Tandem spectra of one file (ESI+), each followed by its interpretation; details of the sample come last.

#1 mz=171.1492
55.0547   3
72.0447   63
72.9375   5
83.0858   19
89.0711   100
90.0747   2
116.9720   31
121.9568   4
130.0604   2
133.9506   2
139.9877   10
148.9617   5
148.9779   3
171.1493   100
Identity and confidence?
Tentatively 3-Cyclohexyl-1,1-dimethylurea, CN(C)C(=O)NC1CCCCC1 (C9H18N2O, [M+H]+). Estimated probability 0.58. Elutes at 537 s.
Chance of each structure for C9H18N2O [M+H]+: 3-Cyclohexyl-1,1-dimethylurea, CN(C)C(=O)NC1CCCCC1 (58%); other (42%)
Peaks: 72.0447: C3H6NO+ (loss of C6H13N); 83.0858: C6H11+ (loss of C3H8N2O); 89.0711: C3H9N2O+ (loss of C6H10); 171.1493: precursor

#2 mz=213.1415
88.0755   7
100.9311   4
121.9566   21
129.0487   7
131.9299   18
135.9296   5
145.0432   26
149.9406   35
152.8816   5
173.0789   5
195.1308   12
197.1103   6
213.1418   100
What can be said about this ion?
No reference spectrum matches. No formula scored well. Neutral losses: H2O to 195.1308. Elutes at 537 s.

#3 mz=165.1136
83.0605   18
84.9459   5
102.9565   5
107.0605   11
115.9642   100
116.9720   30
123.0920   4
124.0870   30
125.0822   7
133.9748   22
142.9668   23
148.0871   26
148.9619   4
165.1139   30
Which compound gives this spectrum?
Ion formula C8H13N4+; adduct and structure open. This scan alone may not settle the call. Some main peaks are unassigned, so the spectrum may be mixed. Elutes at 534 s.

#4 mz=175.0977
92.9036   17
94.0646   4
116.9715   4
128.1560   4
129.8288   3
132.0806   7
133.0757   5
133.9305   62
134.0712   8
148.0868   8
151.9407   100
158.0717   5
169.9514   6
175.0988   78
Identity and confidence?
Tentative composition C9H11N4+. This spectrum alone may not be enough to confirm it. Elutes at 536 s.

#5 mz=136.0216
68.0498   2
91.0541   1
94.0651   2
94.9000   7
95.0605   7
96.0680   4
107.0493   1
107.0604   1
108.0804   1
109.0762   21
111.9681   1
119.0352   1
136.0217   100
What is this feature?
Tentative composition C7H6NS+. This spectrum alone may not be enough to confirm it. Elutes at 535 s.

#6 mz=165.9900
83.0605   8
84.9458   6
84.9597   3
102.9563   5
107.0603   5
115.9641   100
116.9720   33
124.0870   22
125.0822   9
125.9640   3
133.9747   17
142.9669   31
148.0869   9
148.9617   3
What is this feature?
Likely inorganic or metal-containing ion. Estimated probability 0.80. Elutes at 516 s.

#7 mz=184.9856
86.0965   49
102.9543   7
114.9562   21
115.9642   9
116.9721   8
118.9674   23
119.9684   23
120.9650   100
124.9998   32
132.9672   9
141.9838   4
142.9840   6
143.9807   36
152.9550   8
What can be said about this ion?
Likely inorganic or metal-containing ion. Estimated probability 0.80. Elutes at 526 s.

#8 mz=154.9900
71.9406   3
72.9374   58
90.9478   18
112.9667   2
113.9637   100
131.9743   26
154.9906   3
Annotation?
Likely inorganic or metal-containing ion. Estimated probability 0.80. Elutes at 532 s.

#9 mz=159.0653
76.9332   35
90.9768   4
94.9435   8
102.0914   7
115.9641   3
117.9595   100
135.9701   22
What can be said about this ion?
Likely inorganic or metal-containing ion. Estimated probability 0.80. Elutes at 520 s.

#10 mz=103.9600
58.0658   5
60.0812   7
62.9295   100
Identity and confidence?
Likely inorganic or metal-containing ion. This scan alone may not settle the call. Estimated probability 0.78. Elutes at 516 s.

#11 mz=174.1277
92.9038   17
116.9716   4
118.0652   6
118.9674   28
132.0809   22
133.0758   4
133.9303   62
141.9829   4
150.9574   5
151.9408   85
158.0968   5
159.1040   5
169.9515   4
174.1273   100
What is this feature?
Ion formula C12H16N+; adduct and structure open. This scan alone may not settle the call. Elutes at 521 s.

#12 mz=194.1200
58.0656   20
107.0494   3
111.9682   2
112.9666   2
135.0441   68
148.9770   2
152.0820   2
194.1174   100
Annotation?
C11H16NO2+; most likely C11H15NO2 as [M+H]+. No structure assigned. Estimated probability 0.87. Elutes at 529 s.
Chance of each structure for C11H15NO2 [M+H]+: Butyl 4-aminobenzoate, CCCCOC(=O)c1ccc(N)cc1 (36%); pentyl pyridine-4-carboxylate, CCCCCOC(=O)c1ccncc1 (4%); other (60%)
Peaks: 58.0656: C3H8N+; 135.0441: C8H7O2+ (loss of C3H9N); 194.1174: precursor

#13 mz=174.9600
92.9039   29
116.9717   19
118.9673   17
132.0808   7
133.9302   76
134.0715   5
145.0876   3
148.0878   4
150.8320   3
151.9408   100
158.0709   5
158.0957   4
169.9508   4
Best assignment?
Likely inorganic or metal-containing ion. This scan alone may not settle the call. Estimated probability 0.78. Elutes at 514 s.

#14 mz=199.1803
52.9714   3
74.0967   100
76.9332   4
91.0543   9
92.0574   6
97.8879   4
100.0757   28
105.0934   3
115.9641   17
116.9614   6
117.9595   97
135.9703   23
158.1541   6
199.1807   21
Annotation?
C11H23N2O+; most likely C11H22N2O as [M+H]+. No structure assigned. Elutes at 515 s.

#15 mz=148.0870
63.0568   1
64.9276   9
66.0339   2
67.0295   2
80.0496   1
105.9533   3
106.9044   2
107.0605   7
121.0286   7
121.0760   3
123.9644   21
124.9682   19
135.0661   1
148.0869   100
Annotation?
Tentative composition C8H10N3+. Elutes at 518 s.

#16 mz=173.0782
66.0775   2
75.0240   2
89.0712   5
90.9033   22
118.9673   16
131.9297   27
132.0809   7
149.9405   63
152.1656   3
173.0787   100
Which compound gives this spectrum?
Likely inorganic or metal-containing ion. Estimated probability 0.80. Elutes at 538 s.

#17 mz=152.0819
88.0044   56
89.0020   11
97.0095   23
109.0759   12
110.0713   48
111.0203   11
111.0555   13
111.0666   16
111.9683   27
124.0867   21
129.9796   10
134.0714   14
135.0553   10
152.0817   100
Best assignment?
Tentative composition C7H10N3O+. Elutes at 540 s.

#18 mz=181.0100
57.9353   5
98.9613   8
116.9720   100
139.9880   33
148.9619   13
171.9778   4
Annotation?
Likely inorganic or metal-containing ion. Estimated probability 0.80. Elutes at 537 s.

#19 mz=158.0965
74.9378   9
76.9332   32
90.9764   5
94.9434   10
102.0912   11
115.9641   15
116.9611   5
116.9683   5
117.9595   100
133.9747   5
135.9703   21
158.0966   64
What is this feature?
Likely inorganic or metal-containing ion. Estimated probability 0.80. Elutes at 521 s.

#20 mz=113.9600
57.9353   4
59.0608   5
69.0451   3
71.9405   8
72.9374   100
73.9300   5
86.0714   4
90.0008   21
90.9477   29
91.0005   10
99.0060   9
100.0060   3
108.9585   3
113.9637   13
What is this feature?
Likely inorganic or metal-containing ion. This scan alone may not settle the call. Estimated probability 0.78. Elutes at 517 s.

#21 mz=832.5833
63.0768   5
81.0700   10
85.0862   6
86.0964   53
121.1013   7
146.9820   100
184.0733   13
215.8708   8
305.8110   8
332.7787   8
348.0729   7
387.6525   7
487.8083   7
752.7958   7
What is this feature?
Ion formula C48H83NO8P+; adduct and structure open. This scan alone may not settle the call. Some main peaks are unassigned, so the spectrum may be mixed. Elutes at 528 s.

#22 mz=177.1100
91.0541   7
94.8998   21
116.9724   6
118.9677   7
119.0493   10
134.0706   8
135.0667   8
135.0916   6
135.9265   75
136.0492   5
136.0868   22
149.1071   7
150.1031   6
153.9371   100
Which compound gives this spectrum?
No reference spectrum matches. No formula scored well. Elutes at 522 s.

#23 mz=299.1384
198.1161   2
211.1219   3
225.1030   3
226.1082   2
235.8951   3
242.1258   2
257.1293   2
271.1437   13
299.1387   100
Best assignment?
Tentative composition C17H19N2O3+. Estimated probability 0.63. Elutes at 528 s.
Chance of each structure for C17H18N2O3 [M+H]+: CC(=O)Nc1ccc(N2C(=O)CC3=C(CCCC3)C2=O)cc1 (11%); other (89%)
Peaks: 198.1161: C13H14N2+•; 225.1030: C14H13N2O+ (loss of C3H6O2); 257.1293: C15H17N2O2+ (loss of C2H2O); 271.1437: C16H19N2O2+ (loss of CO); 299.1387: precursor

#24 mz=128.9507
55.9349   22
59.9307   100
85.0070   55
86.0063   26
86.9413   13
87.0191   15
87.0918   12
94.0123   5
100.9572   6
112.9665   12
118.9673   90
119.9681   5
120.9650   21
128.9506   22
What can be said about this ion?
Likely inorganic or metal-containing ion. Estimated probability 0.80. Elutes at 519 s.

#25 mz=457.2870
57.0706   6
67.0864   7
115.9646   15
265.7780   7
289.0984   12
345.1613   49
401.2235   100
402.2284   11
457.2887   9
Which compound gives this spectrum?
Tentative composition C28H42O3P+. Estimated probability 0.71. Elutes at 518 s.
Chance of each structure for C28H41O3P [M+H]+: CC(C)(C)c1cc(C(C)(C)C)c2op(O)oc3c(C(C)(C)C)cc(C(C)(C)C)cc3c2c1 (27%); other (73%)
Peaks: 57.0706: C4H9+; 289.0984: C16H18O3P+; 345.1613: C20H26O3P+; 401.2235: C24H34O3P+ (loss of C4H8); 457.2887: precursor

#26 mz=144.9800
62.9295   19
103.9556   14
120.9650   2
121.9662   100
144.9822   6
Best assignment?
Likely inorganic or metal-containing ion. This scan alone may not settle the call. Estimated probability 0.78. Elutes at 534 s.

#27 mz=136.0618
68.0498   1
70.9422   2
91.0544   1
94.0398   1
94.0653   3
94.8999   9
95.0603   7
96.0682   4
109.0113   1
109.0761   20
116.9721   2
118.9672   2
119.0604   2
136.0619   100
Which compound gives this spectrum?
Ion formula C5H6N5+; adduct and structure open. Elutes at 529 s.

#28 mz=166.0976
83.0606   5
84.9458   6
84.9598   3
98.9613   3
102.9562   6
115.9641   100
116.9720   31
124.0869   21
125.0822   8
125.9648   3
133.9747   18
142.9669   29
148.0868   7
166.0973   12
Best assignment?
Tentative composition C8H12N3O+. This scan alone may not settle the call. Some main peaks are unassigned, so the spectrum may be mixed. Elutes at 515 s.

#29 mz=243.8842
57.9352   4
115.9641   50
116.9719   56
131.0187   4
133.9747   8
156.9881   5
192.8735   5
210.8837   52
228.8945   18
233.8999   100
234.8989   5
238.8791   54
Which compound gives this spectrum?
Likely inorganic or metal-containing ion. Estimated probability 0.80. Elutes at 517 s.

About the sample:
Species: Mus musculus
Instrument: Q Exactive
Preparation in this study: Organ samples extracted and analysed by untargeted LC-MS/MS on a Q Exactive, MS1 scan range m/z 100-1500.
This injection: material: spleen; sex: female
Dataset: ABX 3D Mouse Plates 22-28
